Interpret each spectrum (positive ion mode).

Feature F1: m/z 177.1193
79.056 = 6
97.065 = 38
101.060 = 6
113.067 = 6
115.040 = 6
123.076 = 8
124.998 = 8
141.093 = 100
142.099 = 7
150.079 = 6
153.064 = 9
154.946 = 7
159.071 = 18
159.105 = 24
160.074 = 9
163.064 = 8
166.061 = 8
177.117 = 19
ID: Unknown. Eluted at 36 s.

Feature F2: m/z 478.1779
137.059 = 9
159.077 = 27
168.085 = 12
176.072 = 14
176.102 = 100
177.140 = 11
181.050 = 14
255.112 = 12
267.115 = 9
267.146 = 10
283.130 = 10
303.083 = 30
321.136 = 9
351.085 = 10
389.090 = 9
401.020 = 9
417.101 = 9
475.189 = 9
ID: By mass alone: 159.077 C6H11N2O3+. Eluted at 60 s.

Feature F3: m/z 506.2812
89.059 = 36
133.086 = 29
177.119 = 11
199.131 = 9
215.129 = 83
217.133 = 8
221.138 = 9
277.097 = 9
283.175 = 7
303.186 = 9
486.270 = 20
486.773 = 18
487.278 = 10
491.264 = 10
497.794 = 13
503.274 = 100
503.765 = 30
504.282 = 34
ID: By mass alone: 133.086 C6H13O3+. Often a marker: 133.086 (polyethylene glycol unit); isomers are possible. Eluted at 233 s.

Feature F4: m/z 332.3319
76.034 = 1
85.067 = 1
91.056 = 2
99.043 = 2
111.116 = 1
117.067 = 2
119.086 = 38 C9H11+
120.090 = 4
207.055 = 2
207.095 = 1
212.208 = 2
212.237 = 12 C14H30N+ (loss of C9H12)
213.231 = 1
261.138 = 1
277.102 = 1
318.139 = 2
330.320 = 1
332.331 = 100 C23H42N+ (precursor)
ID: Ion formula probably C23H42N+. A better scan would help confirm this. (p = 0.66). Eluted at 361 s.

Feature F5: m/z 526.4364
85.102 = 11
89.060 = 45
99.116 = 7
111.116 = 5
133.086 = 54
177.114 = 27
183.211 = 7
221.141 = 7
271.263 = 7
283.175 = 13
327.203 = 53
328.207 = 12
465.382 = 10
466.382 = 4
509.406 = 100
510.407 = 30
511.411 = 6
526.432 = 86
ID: By mass alone: 133.086 C6H13O3+, 89.060 C4H9O2+. Often a marker: 133.086 (polyethylene glycol unit), 89.060 (polyethylene glycol unit); isomers are possible. Eluted at 400 s.
